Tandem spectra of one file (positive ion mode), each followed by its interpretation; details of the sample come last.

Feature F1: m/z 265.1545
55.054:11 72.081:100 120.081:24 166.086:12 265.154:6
Peaks explained: 166.086 C9H12NO2+, 120.081 C8H10N+, 72.081 C4H10N+, 55.054 C4H7+. Likely Valylphenylalanine, CC(C)C(N)C(=O)NC(Cc1ccccc1)C(=O)O or a close isomer (C14H20N2O3, [M+H]+). tR 3.6 min.
Structure candidates for C14H20N2O3 [M+H]+, most likely first: Valylphenylalanine, CC(C)C(N)C(=O)NC(Cc1ccccc1)C(=O)O: 77%; not listed: 23%

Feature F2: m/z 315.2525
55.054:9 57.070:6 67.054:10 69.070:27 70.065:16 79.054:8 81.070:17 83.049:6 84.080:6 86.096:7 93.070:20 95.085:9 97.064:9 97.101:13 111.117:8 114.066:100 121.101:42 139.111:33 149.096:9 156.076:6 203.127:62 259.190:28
Precursor loses C4H8 to 259.190. Fragments with one fitting formula: 139.111 C9H15O+, 114.066 C4H8N3O+, 93.070 C7H9+, 81.070 C6H9+, 69.070 C5H9+. Formula: undetermined. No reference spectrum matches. tR 3.7 min.

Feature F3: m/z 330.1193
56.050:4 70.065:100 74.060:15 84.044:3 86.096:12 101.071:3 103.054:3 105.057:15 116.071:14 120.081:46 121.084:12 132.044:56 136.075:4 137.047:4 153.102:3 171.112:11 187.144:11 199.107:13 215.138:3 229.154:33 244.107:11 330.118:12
Fragment formulas: 132.044 C8H6NO+, 70.065 C4H8N+. Likely formula C15H15N5O4 ([M+H]+, ion C15H16N5O4+). tR 3.5 min.

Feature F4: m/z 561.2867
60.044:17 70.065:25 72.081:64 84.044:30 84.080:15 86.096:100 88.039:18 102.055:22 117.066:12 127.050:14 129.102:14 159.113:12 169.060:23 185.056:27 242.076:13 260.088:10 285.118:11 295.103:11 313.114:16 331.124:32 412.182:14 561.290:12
Peaks explained: 331.124 C12H19N4O7+, 86.096 C5H12N+, 72.081 C4H10N+. Tentative composition C23H41N6O10+. tR 3.7 min.

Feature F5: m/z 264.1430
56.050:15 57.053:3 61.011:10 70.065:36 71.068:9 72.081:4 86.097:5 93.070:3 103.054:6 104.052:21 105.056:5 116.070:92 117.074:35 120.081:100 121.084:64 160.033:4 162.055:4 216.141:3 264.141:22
Fragments with one fitting formula: 120.081 C8H10N+, 116.070 C5H10NO2+, 103.054 C8H7+, 70.065 C4H8N+, 56.050 C3H6N+. Formula: undetermined. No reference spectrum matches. tR 3.6 min.

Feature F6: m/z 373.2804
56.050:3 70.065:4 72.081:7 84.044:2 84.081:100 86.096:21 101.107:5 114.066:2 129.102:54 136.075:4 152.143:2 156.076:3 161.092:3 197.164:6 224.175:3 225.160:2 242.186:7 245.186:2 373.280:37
[M+H]+ of C18H36N4O4; a weak lead is Leu-Lys-Leu, CC(C)CC(N)C(=O)NC(CCCCN)C(=O)NC(CC(C)C)C(=O)O or something close to it. tR 3.5 min.

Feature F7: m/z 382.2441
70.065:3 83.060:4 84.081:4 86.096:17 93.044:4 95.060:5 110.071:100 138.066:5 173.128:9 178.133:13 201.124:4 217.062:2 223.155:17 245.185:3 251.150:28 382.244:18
[M+H]+ of C18H31N5O4; a weak lead is CCC(C)C(N)C(=O)NC(Cc1cnc[nH]1)C(=O)NC(CC(C)C)C(=O)O or something close to it. tR 3.6 min.
Structure candidates for C18H31N5O4 [M+H]+, most likely first: CC(C)CC(N)C(=O)NC(Cc1cnc[nH]1)C(=O)NC(CC(C)C)C(=O)O: 15%; CCC(C)C(NC(=O)C(Cc1cnc[nH]1)NC(=O)C(N)CC(C)C)C(=O)O: 9%; CCC(C)C(N)C(=O)NC(Cc1cnc[nH]1)C(=O)NC(CC(C)C)C(=O)O: 5%; CCC(C)C(N)C(=O)NC(Cc1cnc[nH]1)C(=O)NC(C(=O)O)C(C)CC: 4%; not listed: 67%

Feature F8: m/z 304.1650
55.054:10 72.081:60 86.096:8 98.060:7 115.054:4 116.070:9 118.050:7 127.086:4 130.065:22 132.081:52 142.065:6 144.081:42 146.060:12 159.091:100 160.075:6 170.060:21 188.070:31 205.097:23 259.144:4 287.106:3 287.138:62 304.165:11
Precursor loses NH3 to 287.138. Assigned ions: 287.138 C16H19N2O3+, 159.091 C10H11N2+, 132.081 C9H10N+, 72.081 C4H10N+. Likely tryptophylvaline, CC(C)C(NC(=O)C(N)Cc1c[nH]c2ccccc12)C(=O)O or a close isomer (C16H21N3O3, [M+H]+). tR 3.7 min.
Structure candidates for C16H21N3O3 [M+H]+, most likely first: tryptophylvaline, CC(C)C(NC(=O)C(N)Cc1c[nH]c2ccccc12)C(=O)O: 73%; not listed: 27%

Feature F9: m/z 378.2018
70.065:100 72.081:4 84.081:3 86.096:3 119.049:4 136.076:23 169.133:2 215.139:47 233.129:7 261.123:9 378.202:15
Fragment formulas: 261.123 C14H17N2O3+, 233.129 C13H17N2O2+, 215.139 C10H19N2O3+, 136.076 C8H10NO+, 72.081 C4H10N+, 70.065 C4H8N+. [M+H]+ of C19H27N3O5; a weak lead is Tyr-Pro-Val, CC(C)C(NC(=O)C1CCCN1C(=O)C(N)Cc1ccc(O)cc1)C(=O)O or something close to it. Likely class: Carboxylic acids and derivatives. tR 3.5 min.
Structure candidates for C19H27N3O5 [M+H]+, most likely first: Tyr-Pro-Val, CC(C)C(NC(=O)C1CCCN1C(=O)C(N)Cc1ccc(O)cc1)C(=O)O: 70%; not listed: 30%

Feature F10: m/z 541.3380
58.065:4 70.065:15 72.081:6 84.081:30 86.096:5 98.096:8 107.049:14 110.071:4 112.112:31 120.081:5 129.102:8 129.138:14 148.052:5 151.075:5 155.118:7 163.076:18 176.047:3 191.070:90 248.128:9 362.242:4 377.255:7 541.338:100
Likely formula C30H44N4O5 ([M+H]+, ion C30H45N4O5+). tR 3.6 min.
Structure candidates for C30H44N4O5 [M+H]+, most likely first: COc1ccc(C=CC(=O)NCCCNCCCCNCCCNC(=O)CCc2ccc(O)cc2)cc1OC (in silico): 6%; COc1ccc(C=CC(=O)NCCCNCCCCN(CCCN)C(=O)CCc2ccc(O)cc2)cc1OC (in silico): 4%; not listed: 90%

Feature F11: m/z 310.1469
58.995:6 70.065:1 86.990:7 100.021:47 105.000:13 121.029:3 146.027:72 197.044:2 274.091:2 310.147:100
Candidate ion formulas, none certain: C16H24NO3S+ 0.86. If right, neutral C16H23NO3S, [M+H]+. Assuming C16H24NO3S+: fragment formulas: 146.027 C5H8NO2S+, 105.000 C3H5O2S+, 100.021 C4H6NS+, 86.990 C3H3OS+. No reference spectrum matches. tR 3.5 min.

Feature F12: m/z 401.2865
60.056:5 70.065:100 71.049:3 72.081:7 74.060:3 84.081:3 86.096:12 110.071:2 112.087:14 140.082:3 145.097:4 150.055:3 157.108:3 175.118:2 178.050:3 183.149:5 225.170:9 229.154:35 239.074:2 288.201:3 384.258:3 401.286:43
Fragment formulas: 229.154 C11H21N2O3+, 225.170 C11H21N4O+, 112.087 C5H10N3+, 86.096 C5H12N+, 72.081 C4H10N+, 70.065 C4H8N+. Likely formula C18H36N6O4 ([M+H]+, ion C18H37N6O4+). tR 3.6 min.
Structure candidates for C18H36N6O4 [M+H]+, most likely first: Arg-Ile-Ile, CCC(C)C(NC(=O)C(NC(=O)C(N)CCCN=C(N)N)C(C)CC)C(=O)O: 8%; Arg-Leu-Ile, CCC(C)C(NC(=O)C(CC(C)C)NC(=O)C(N)CCCN=C(N)N)C(=O)O: 3%; not listed: 89%

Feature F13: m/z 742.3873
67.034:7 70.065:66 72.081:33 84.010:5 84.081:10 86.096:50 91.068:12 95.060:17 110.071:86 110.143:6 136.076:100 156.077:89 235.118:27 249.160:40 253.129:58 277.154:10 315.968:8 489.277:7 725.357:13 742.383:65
Main product ions: 156.077 C6H10N3O2+, 136.076 C8H10NO+, 110.071 C5H8N3+, 70.065 C4H8N+. Likely formula C35H51N9O9 ([M+H]+, ion C35H52N9O9+). Likely class: Carboxylic acids and derivatives. tR 3.5 min.

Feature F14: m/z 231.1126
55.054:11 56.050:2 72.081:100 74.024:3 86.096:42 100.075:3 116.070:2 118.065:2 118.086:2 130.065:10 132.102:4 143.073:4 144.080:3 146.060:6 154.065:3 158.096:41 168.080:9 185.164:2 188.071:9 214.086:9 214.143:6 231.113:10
Peaks explained: 158.096 C11H12N+, 130.065 C9H8N+, 72.081 C4H10N+, 55.054 C4H7+. [M+H]+ of C13H14N2O2, probably Tetrahydroharman-3-carboxylic acid, CC1NC(C(=O)O)Cc2c1[nH]c1ccccc21. tR 3.5 min.
Structure candidates for C13H14N2O2 [M+H]+, most likely first: Tetrahydroharman-3-carboxylic acid, CC1NC(C(=O)O)Cc2c1[nH]c1ccccc21: 78%; CC1c2c([nH]c3ccccc23)CNC1C(=O)O: 4%; not listed: 18%

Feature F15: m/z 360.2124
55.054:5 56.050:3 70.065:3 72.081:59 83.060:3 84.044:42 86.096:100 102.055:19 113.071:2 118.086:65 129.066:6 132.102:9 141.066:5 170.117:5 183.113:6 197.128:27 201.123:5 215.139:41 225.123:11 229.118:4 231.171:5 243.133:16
Fragment formulas: 118.086 C5H12NO2+, 86.096 C5H12N+. [M+H]+ of C16H29N3O6; a weak lead is Glu-Ile-Val, CCC(C)C(NC(=O)C(N)CCC(=O)O)C(=O)NC(C(=O)O)C(C)C or something close to it. tR 3.6 min.
Structure candidates for C16H29N3O6 [M+H]+, most likely first: Glu-Ile-Val, CCC(C)C(NC(=O)C(N)CCC(=O)O)C(=O)NC(C(=O)O)C(C)C: 34%; Glu-Leu-Val, CC(C)CC(NC(=O)C(N)CCC(=O)O)C(=O)NC(C(=O)O)C(C)C: 9%; not listed: 57%

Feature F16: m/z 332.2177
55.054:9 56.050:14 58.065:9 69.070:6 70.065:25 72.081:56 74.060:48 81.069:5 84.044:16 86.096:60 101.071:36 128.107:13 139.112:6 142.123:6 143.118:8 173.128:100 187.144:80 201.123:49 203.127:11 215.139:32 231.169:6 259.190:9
Assigned ions: 187.144 C9H19N2O2+, 173.128 C8H17N2O2+, 86.096 C5H12N+, 72.081 C4H10N+. Likely formula C15H29N3O5 ([M+H]+, ion C15H30N3O5+). tR 3.7 min.
Structure candidates for C15H29N3O5 [M+H]+, most likely first: Thr-Val-Leu, CC(C)CC(NC(=O)C(NC(=O)C(N)C(C)O)C(C)C)C(=O)O: 20%; Thr-Val-Ile, CCC(C)C(NC(=O)C(NC(=O)C(N)C(C)O)C(C)C)C(=O)O: 14%; not listed: 66%

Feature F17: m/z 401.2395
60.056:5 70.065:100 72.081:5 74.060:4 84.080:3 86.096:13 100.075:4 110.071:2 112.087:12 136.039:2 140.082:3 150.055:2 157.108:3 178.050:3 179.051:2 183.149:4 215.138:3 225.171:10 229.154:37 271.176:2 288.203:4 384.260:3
Fragments: 229.154 C11H21N2O3+, 70.065 C4H8N+. Likely formula C18H32N4O6 ([M+H]+, ion C18H33N4O6+). tR 3.6 min.

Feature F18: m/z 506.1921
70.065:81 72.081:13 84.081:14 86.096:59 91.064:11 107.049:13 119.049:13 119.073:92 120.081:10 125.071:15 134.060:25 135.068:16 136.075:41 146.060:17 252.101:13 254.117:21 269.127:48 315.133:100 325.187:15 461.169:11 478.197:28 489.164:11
Precursor loses CO to 478.197, CH3NO to 461.169. Assigned ions: 315.133 C17H19N2O4+, 86.096 C5H12N+, 70.065 C4H8N+. Tentative composition C27H28N3O7+. Likely class: Carboxylic acids and derivatives. tR 3.6 min.
Structure candidates for C27H27N3O7 [M+H]+, most likely first: NC1Cc2ccc(O)c(c2)Oc2ccc(cc2)CC(C(=O)O)NC(=O)C(Cc2ccc(O)cc2)NC1=O (in silico): 12%; not listed: 88%

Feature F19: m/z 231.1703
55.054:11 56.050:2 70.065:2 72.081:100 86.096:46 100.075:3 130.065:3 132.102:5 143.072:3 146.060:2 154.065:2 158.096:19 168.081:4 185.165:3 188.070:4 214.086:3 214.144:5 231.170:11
Main product ions: 86.096 C5H12N+, 72.081 C4H10N+, 55.054 C4H7+. Likely formula C11H22N2O3 ([M+H]+, ion C11H23N2O3+). tR 3.6 min.
Structure candidates for C11H22N2O3 [M+H]+, most likely first: Valylleucine, CC(C)CC(NC(=O)C(N)C(C)C)C(=O)O: 20%; ValylIsoleucine, CCC(C)C(NC(=O)C(N)C(C)C)C(=O)O: 8%; 2-(5-aminopentanoylamino)-4-methylpentanoic acid, CC(C)CC(NC(=O)CCCCN)C(=O)O: 5%; not listed: 67%

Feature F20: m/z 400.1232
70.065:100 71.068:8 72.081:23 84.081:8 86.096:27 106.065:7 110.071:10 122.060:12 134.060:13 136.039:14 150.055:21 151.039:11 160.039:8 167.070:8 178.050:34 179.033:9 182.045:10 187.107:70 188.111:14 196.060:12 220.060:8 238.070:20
Precursor loses C6H10O5 to 238.070. Peaks explained: 238.070 C11H12NO5+, 178.050 C9H8NO3+, 150.055 C8H8NO2+, 86.096 C5H12N+, 72.081 C4H10N+, 70.065 C4H8N+. Composition C17H22NO10+; not identified further. tR 3.5 min.
Structure candidates, most likely first: CC(=O)NC1C(O)C=C(C(=O)O)OC1C(OC(C)=O)C(COC(C)=O)OC(C)=O as [M+H-H2O]+: 30%; CC(=O)OCC(OC(C)=O)C(OC(C)=O)C1OC(C(=O)O)=CC2OC(C)=NC21 as [M+H]+: 23%; CC(=O)NC1C(C(=O)CC(=O)O)OC(COC(C)=O)C(OC(C)=O)C1OC(C)=O as [M+H-H2O]+: 3%; not listed: 44%

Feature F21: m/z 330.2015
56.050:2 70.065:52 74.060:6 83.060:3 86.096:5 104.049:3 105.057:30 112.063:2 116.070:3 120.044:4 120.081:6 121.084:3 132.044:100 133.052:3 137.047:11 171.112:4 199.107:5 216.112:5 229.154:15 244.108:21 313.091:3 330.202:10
Fragment formulas: 229.154 C11H21N2O3+, 132.044 C8H6NO+, 74.060 C3H8NO+, 70.065 C4H8N+. Likely formula C15H27N3O5 ([M+H]+, ion C15H28N3O5+). tR 3.4 min.
Structure candidates for C15H27N3O5 [M+H]+, most likely first: Thr-Leu-Pro, CC(C)CC(NC(=O)C(N)C(C)O)C(=O)N1CCCC1C(=O)O: 9%; Thr-Ile-Pro, CCC(C)C(NC(=O)C(N)C(C)O)C(=O)N1CCCC1C(=O)O: 9%; not listed: 82%

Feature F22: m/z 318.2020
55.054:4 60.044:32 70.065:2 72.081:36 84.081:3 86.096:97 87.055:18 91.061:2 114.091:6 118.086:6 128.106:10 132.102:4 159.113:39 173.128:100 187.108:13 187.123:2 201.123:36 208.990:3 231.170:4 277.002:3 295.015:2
Main product ions: 173.128 C8H17N2O2+, 159.113 C7H15N2O2+, 86.096 C5H12N+. [M+H]+ of C14H27N3O5; a weak lead is Ser-Val-Leu, CC(C)CC(NC(=O)C(NC(=O)C(N)CO)C(C)C)C(=O)O or something close to it. Likely class: Carboxylic acids and derivatives. tR 3.6 min.
Structure candidates for C14H27N3O5 [M+H]+, most likely first: Ser-Val-Ile, CCC(C)C(NC(=O)C(NC(=O)C(N)CO)C(C)C)C(=O)O: 20%; Ser-Val-Leu, CC(C)CC(NC(=O)C(NC(=O)C(N)CO)C(C)C)C(=O)O: 15%; Ser-Leu-Val, CC(C)CC(NC(=O)C(N)CO)C(=O)NC(C(=O)O)C(C)C: 7%; not listed: 58%

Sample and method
Source: Mus musculus
Instrument: Q Exactive
Study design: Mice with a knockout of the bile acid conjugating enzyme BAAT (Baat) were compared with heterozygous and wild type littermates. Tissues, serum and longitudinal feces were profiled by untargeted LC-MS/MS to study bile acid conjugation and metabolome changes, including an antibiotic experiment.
Extract: 70% methanol
Material: feces
Study: BAAT knockout mouse metabolome
